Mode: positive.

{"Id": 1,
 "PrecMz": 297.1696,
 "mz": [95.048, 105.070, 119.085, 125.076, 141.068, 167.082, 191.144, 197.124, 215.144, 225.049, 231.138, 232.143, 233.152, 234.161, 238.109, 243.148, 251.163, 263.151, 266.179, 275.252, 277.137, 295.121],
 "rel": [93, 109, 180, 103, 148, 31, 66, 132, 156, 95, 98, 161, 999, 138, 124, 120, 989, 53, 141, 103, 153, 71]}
Ion C16H25O5+, likely [M+H]+ of C16H24O5; structure open. This scan alone may not settle the call. (p = 0.81). Retention 3.6 min.
Assigned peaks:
  95.048 C6H7O+
  105.070 C8H9+
  119.085 C9H11+
  141.068 C11H9+
  191.144 C13H19O+
  215.144 C15H19O+
  231.138 C15H19O2+
  233.152 C15H21O2+
  251.163 C15H23O3+

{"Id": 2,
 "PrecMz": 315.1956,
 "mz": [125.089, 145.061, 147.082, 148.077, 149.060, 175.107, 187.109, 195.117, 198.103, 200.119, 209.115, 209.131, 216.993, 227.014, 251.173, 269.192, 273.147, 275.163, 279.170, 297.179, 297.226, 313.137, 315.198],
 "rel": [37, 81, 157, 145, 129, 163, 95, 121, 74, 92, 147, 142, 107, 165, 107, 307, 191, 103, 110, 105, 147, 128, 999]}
Ion formula probably C20H27O3+. (p = 0.82). Retention 3.7 min.
Assigned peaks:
  147.082 C10H11O+
  149.060 C9H9O2+
  187.109 C13H15O+
  195.117 C15H15+
  209.115 C12H17O3+
  209.131 C16H17+
  269.192 C19H25O+
  273.147 C17H21O3+
  275.163 C17H23O3+
  315.198 C20H27O3+ precursor

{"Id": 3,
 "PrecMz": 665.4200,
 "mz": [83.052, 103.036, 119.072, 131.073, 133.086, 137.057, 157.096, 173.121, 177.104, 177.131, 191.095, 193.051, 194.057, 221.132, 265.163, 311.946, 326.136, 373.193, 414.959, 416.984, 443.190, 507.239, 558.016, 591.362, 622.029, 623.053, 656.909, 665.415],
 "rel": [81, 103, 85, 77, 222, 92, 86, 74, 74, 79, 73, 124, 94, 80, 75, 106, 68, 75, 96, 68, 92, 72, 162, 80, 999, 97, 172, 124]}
Ion formula probably C32H61N2O12+. This ion alone may not settle the call. Some main peaks are unassigned, so the spectrum may be mixed. Retention 3.7 min.

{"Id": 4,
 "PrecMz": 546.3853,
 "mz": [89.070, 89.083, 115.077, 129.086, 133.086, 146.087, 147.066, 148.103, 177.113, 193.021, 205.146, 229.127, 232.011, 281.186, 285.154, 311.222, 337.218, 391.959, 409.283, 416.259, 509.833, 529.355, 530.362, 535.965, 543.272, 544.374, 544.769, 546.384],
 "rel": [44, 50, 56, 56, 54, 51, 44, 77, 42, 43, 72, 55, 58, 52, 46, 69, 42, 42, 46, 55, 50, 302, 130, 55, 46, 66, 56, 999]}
Mass differences fit NH3 to 529.355. Low-mass fragments fit 115.077 C6H11O2+, 89.070 C3H9N2O+. Formula: undetermined. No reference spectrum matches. Retention 3.7 min.

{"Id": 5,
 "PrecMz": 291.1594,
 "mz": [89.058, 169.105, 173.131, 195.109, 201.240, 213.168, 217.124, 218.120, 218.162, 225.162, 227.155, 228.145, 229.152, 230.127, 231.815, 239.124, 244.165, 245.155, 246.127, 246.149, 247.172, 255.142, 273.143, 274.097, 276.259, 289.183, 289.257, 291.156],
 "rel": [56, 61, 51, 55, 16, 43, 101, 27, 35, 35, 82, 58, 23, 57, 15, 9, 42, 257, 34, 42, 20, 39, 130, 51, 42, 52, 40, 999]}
Ion formula probably C17H23O4+. Retention 3.7 min.

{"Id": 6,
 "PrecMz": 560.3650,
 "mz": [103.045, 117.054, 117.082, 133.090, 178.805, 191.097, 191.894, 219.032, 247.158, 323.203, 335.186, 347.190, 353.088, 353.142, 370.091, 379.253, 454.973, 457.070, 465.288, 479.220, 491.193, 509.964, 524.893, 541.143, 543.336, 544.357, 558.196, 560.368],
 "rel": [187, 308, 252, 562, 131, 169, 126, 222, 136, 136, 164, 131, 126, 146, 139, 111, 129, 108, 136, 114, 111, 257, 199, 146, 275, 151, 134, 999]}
Ion formula probably C25H54NO12+. Retention 3.7 min.

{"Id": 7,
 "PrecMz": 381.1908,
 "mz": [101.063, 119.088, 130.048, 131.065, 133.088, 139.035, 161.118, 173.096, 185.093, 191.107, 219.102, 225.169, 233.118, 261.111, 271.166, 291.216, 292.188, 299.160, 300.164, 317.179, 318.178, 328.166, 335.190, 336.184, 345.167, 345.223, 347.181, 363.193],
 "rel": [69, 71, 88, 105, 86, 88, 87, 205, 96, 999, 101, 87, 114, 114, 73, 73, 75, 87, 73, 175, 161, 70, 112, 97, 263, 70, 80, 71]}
Ion formula probably C20H29O7+. (p = 0.54). Retention 3.8 min.
Assigned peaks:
  161.118 C8H17O3+
  173.096 C12H13O+
  191.107 C12H15O2+
  219.102 C13H15O3+
  233.118 C14H17O3+
  261.111 C15H17O4+
  271.166 C18H23O2+
  345.167 C20H25O5+

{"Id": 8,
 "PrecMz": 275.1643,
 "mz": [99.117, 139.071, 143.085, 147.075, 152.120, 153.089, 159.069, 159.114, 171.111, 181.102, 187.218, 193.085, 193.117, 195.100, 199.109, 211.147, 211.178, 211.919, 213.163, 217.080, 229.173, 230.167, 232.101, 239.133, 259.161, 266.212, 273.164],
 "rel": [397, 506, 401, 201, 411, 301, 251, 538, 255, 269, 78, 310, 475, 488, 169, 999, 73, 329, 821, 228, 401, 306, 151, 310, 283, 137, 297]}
Mass differences fit CH2O2 + H2O to 211.147. Low-mass fragments fit 99.117 C7H15+. Formula: undetermined. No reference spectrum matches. Retention 3.8 min.

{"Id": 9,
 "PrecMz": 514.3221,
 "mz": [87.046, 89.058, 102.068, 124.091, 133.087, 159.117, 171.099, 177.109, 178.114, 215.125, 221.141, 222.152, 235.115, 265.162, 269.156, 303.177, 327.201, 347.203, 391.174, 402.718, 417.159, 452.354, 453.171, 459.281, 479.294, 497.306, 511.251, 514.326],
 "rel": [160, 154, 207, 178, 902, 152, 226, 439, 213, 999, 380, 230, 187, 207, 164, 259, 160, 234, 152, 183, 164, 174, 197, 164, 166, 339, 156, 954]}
Ion formula probably C23H48NO11+. This scan alone may not settle the call. Retention 3.8 min.

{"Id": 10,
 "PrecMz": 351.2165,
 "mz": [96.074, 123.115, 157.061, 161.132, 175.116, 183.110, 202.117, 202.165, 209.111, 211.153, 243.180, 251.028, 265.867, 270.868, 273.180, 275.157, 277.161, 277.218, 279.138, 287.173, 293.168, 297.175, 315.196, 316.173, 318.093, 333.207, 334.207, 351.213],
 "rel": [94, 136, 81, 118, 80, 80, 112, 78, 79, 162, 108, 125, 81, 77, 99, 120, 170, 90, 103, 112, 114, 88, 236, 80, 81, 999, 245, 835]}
Ion formula probably C20H31O5+. (p = 0.81). Retention 3.8 min.
Assigned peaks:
  123.115 C9H15+
  161.132 C12H17+
  277.218 C18H29O2+
  315.196 C20H27O3+
  333.207 C20H29O4+
  351.213 C20H31O5+ precursor

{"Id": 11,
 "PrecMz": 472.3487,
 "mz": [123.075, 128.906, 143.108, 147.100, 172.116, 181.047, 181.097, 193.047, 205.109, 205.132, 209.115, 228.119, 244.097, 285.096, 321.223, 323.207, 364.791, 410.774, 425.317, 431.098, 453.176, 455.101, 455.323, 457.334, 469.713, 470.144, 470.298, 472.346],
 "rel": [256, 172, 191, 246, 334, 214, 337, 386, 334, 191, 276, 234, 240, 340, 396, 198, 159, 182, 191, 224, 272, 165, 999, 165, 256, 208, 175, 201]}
Mass differences fit NH3 to 455.323. Low-mass fragments fit 143.108 C8H15O2+. Formula: undetermined. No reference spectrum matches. Retention 3.8 min.

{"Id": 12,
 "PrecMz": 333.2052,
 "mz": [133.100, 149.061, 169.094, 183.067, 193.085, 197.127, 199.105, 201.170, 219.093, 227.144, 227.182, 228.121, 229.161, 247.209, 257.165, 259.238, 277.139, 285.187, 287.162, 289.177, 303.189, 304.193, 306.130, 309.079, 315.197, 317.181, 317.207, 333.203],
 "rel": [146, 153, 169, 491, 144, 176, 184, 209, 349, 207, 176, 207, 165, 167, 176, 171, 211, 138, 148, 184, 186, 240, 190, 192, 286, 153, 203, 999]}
Ion formula probably C20H29O4+. Some main peaks are unassigned, so the spectrum may be mixed. Retention 3.9 min.

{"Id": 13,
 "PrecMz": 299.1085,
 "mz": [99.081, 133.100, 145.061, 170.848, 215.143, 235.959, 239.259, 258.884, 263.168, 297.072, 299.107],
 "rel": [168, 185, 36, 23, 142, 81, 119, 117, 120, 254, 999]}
The ion is C12H20NaO7+. This ion alone may not settle the call. Retention 3.9 min.

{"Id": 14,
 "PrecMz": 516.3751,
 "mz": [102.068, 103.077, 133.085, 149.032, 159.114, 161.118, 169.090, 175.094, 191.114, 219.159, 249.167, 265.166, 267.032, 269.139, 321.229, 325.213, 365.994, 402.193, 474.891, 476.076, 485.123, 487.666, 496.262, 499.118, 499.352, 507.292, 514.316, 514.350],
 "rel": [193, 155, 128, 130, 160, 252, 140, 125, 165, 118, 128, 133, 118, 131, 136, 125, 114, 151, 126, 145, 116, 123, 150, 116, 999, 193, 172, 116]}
Mass differences fit NH3 to 499.352. Low-mass fragments fit 103.077 C5H11O2+. Tentative formulas, best first: C30H50N3O4+ 0.14. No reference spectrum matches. Retention 3.9 min.

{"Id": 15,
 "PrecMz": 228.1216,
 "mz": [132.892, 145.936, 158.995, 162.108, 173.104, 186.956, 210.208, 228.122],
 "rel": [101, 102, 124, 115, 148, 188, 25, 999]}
The ion is C9H19NNaO4+. This ion alone may not settle the call. Retention 3.9 min.

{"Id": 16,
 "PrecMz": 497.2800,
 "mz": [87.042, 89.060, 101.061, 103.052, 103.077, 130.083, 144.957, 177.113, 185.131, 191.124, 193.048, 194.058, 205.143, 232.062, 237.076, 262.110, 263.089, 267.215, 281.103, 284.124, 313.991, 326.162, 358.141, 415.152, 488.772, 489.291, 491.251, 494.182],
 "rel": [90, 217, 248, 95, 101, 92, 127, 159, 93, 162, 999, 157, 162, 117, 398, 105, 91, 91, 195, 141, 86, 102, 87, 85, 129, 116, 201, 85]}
Low-mass fragments fit 89.060 C4H9O2+, 87.042 C4H7O2+. Formula: undetermined. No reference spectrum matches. Retention 3.9 min.

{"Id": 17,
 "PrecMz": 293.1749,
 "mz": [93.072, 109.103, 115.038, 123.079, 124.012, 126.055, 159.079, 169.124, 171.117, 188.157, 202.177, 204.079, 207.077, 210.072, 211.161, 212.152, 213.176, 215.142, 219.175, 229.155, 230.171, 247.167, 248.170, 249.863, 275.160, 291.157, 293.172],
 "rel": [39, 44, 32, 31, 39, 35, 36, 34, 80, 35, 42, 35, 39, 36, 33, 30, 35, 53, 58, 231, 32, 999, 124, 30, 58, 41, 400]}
Ion C17H25O4+, likely [M+H]+ of C17H24O4; structure open. (p = 0.80). Retention 3.9 min.
Assigned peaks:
  171.117 C13H15+
  215.142 C15H19O+
  219.175 C15H23O+
  247.167 C16H23O2+
  293.172 C17H25O4+ precursor

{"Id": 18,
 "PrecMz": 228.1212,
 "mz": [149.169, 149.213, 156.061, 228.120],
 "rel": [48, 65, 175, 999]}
The ion is C9H19NNaO4+. This ion alone may not settle the call. Retention 4.0 min.

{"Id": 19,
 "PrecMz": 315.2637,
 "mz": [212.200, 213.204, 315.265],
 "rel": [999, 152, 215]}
Ion formula probably C17H35N2O3+. (p = 0.65). Retention 4.0 min.
Candidates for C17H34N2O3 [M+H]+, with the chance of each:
  2-[3-(decanoylamino)propyl-dimethylazaniumyl]acetate, CCCCCCCCCC(=O)NCCC[N+](C)(C)CC(=O)[O-]: 0.28
  other: 0.72
Assigned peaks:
  212.200 C13H26NO+
  315.265 C17H35N2O3+ precursor

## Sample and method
Source: Homo sapiens
Mass spectrometer: maXis
Preparation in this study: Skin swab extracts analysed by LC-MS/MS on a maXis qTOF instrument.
Material: skin swab extract
Dataset: skin swabs
Tags: skin swabs, lesions
